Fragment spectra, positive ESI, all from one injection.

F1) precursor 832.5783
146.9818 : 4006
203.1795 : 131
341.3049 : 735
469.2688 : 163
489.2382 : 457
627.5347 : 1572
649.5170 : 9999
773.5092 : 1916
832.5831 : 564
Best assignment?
A weak lead: PC 38:4, C46H84NO8P, [M+Na]+. Confidence 0.50. Eluted at 1237 s.
Fragment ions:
  832.5831 C46H84NNaO8P+ (precursor)
  773.5092 C43H75NaO8P+ (C3H9N lost)
  627.5347 C41H71O4+
  489.2382 C25H39NaO6P+
  341.3049 C21H41O3+
  146.9818 C2H5NaO4P+

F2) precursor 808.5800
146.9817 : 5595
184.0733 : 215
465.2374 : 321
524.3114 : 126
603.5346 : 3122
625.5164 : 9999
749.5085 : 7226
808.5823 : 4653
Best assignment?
Best ion formula, uncertain: C44H84NNaO8P+. Class: Glycerophospholipids. Confidence 0.64. Eluted at 1247 s.
Fragment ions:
  808.5823 C44H84NNaO8P+ (precursor)
  749.5085 C41H75NaO8P+ (C3H9N lost)
  603.5346 C39H71O4+
  146.9817 C2H5NaO4P+

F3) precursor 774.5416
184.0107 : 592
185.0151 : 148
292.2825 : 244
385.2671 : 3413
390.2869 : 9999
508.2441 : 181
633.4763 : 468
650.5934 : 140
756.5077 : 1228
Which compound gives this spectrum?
The ion is C45H77NO7P+. This scan alone may not settle the call. Eluted at 1188 s.

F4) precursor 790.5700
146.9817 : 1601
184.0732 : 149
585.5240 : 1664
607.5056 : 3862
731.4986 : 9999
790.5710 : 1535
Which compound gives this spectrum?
Ion C44H82NNaO7P+, likely [M+Na]+ of C44H82NO7P; structure open. Class: Glycerophospholipids. Confidence 0.77. Eluted at 1194 s.
Fragment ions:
  790.5710 C44H82NNaO7P+ (precursor)
  731.4986 C41H73NaO7P+ (C3H9N lost)
  585.5240 C39H69O3+
  146.9817 C2H5NaO4P+

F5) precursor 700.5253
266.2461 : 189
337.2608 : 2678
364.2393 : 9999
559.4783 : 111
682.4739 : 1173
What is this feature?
Best ion formula, uncertain: C39H75NO7P+. This scan alone may not settle the call. Confidence 0.70. Eluted at 1225 s.
Fragment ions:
  337.2608 C20H35NO3+•

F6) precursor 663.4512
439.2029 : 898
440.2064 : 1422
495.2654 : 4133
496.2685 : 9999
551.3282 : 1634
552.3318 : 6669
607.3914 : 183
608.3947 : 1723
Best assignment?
Likely Tris(2,4-di-tert-butylphenyl)phosphate, CC(C)(C)c1ccc(OP(=O)(Oc2ccc(C(C)(C)C)cc2C(C)(C)C)Oc2ccc(C(C)(C)C)cc2C(C)(C)C)c(C(C)(C)C)c1 (C42H63O4P, [M+H]+). Eluted at 1259 s.

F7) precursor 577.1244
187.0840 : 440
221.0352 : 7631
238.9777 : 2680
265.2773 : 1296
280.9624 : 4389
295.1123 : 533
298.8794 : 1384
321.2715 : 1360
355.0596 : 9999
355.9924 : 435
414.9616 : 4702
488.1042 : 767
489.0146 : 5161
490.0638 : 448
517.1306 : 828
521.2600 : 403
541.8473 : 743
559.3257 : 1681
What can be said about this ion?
Reads as siloxane background ion. This scan alone may not settle the call. Confidence 0.93. Eluted at 1219 s.

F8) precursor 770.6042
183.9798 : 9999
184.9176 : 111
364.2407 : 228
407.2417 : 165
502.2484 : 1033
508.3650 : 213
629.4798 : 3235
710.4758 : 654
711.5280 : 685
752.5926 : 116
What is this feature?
Best ion formula, uncertain: C44H85NO7P+. This scan alone may not settle the call. Confidence 0.78. Eluted at 1309 s.

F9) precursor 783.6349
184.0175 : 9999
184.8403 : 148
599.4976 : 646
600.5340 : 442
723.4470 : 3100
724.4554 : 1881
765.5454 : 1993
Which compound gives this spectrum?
Probably SM 40:3;O2, C45H87N2O6P, as [M+H]+. This scan alone may not settle the call. Confidence 0.80. Eluted at 1241 s.
Fragment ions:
  600.5340 C39H70NO3+ (C6H18NO3P lost)

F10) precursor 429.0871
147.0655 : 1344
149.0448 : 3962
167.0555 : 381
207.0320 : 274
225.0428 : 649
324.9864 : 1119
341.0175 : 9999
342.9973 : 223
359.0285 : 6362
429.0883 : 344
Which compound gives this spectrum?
Reads as siloxane background ion. Confidence 0.95. Eluted at 1295 s.

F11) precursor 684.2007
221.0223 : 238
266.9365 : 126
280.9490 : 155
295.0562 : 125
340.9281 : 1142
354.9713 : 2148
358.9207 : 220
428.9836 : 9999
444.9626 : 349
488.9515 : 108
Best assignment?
Reads as siloxane background ion. This scan alone may not settle the call. Confidence 0.93. Eluted at 1299 s.

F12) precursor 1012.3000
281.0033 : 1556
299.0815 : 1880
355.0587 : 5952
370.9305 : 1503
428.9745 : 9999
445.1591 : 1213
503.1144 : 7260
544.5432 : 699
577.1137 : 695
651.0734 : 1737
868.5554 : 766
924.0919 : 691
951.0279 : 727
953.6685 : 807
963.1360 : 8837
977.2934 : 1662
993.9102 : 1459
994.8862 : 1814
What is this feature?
Reads as siloxane background ion. This scan alone may not settle the call. Confidence 0.93. Eluted at 1297 s.

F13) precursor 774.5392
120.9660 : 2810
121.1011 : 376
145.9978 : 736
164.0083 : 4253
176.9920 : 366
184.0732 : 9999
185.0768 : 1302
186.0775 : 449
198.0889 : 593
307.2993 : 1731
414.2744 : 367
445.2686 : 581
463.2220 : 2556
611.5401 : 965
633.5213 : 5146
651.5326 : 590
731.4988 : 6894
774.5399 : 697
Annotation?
Best ion formula, uncertain: C43H78NNaO7P+. Class: Glycerophospholipids. This scan alone may not settle the call. Confidence 0.76. Eluted at 1307 s.
Fragment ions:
  774.5399 C43H78NNaO7P+ (precursor)
  731.4988 C41H73NaO7P+ (C2H5N lost)
  611.5401 C41H71O3+ (C2H7NNaO4P lost)
  463.2220 C23H37NaO6P+
  445.2686 C21H43NaO6P+
  307.2993 C21H39O+
  164.0083 C2H8NNaO4P+
  145.9978 C2H6NNaO3P+

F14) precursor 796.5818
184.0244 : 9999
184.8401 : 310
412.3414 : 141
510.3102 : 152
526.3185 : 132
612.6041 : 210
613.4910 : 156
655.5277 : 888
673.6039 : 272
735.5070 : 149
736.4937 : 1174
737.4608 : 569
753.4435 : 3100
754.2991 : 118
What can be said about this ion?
Best ion formula, uncertain: C45H83NO8P+. Eluted at 1186 s.
Fragment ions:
  184.0244 C7H6NO5+

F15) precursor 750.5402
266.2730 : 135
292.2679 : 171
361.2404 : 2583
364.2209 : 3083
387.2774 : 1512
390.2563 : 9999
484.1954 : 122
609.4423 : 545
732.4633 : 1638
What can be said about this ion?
A weak lead: PE 38:4, C43H78NO8P, [M+H-H2O]+. This scan alone may not settle the call. Confidence 0.68. Eluted at 1213 s.
Fragment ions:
  387.2774 C24H37NO3+•
  361.2404 C25H31NO+•

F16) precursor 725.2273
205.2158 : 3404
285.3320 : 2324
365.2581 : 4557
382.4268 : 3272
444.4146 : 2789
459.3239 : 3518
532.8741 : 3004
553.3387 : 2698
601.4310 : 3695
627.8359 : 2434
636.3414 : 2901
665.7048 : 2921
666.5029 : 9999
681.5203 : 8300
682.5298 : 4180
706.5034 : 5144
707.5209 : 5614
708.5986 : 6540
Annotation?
Best ion formula, uncertain: C33H41O18+. This scan alone may not settle the call. Some main peaks are unassigned, so the spectrum may be mixed. Eluted at 1292 s.

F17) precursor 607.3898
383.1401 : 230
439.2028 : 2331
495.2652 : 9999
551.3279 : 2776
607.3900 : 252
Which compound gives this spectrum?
Ion C38H56O4P+, likely [M+H]+ of C38H55O4P; structure open. Class: Organic phosphoric acids and derivatives. Confidence 0.88. Eluted at 1266 s.
Fragment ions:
  607.3900 C38H56O4P+ (precursor)
  551.3279 C34H48O4P+ (C4H8 lost)
  495.2652 C30H40O4P+ (C8H16 lost)
  439.2028 C26H32O4P+ (C12H24 lost)
Structure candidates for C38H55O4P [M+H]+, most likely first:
  CC(C)(C)c1ccc(OP(=O)(Oc2ccc(C(C)(C)C)cc2C(C)(C)C)Oc2ccc(C(C)(C)C)cc2C(C)(C)C)cc1 (in silico) 0.16
  (2-tert-butylphenyl) bis(2,4-ditert-butylphenyl) phosphate, CC(C)(C)c1ccc(OP(=O)(Oc2ccccc2C(C)(C)C)Oc2ccc(C(C)(C)C)cc2C(C)(C)C)c(C(C)(C)C)c1 0.04
  other 0.80

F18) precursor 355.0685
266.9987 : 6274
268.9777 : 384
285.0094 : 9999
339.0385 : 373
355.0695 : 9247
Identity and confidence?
Reads as siloxane background ion. Confidence 0.95. Eluted at 1218 s.

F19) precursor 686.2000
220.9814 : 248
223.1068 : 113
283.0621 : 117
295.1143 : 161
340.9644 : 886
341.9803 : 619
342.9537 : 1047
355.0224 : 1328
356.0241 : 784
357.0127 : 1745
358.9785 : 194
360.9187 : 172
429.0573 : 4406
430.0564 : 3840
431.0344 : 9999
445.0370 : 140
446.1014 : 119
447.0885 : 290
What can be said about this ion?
Reads as siloxane background ion. This scan alone may not settle the call. Confidence 0.93. Eluted at 1289 s.

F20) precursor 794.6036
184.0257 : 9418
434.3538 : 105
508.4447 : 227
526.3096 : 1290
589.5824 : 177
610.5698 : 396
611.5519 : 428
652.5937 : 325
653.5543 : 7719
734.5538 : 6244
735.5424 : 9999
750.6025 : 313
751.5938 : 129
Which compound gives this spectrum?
Best ion formula, uncertain: C46H85NO7P+. Eluted at 1294 s.

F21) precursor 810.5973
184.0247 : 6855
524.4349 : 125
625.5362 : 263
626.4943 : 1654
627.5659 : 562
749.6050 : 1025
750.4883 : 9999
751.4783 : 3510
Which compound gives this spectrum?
The ion is C46H85NO8P+. This scan alone may not settle the call. Some main peaks are unassigned, so the spectrum may be mixed. Eluted at 1249 s.

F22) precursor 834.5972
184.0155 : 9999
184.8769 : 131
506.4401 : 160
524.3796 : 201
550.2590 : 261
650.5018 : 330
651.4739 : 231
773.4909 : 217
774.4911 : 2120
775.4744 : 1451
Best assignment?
A weak lead: PC 40:6, C48H84NO8P, [M+H]+. Confidence 0.58. Eluted at 1205 s.
Fragment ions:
  184.0155 C7H7NO3P+

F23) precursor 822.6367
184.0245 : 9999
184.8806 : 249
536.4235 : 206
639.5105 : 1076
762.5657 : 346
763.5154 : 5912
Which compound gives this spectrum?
Best ion formula, uncertain: C48H89NO7P+. This scan alone may not settle the call. Eluted at 1301 s.

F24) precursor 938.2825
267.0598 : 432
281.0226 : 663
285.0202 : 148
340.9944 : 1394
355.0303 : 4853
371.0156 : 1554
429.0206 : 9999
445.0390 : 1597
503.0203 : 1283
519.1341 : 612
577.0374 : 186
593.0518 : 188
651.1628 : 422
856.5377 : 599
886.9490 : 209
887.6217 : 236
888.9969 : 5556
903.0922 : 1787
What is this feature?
Reads as siloxane background ion. This scan alone may not settle the call. Confidence 0.93. Eluted at 1212 s.

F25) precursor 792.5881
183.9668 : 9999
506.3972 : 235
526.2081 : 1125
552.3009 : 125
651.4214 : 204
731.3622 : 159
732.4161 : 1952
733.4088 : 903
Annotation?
Best ion formula, uncertain: C46H83NO7P+. Some main peaks are unassigned, so the spectrum may be mixed. Eluted at 1190 s.

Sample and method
Species: Homo sapiens
Instrument: LTQ Velos ETD
Preparation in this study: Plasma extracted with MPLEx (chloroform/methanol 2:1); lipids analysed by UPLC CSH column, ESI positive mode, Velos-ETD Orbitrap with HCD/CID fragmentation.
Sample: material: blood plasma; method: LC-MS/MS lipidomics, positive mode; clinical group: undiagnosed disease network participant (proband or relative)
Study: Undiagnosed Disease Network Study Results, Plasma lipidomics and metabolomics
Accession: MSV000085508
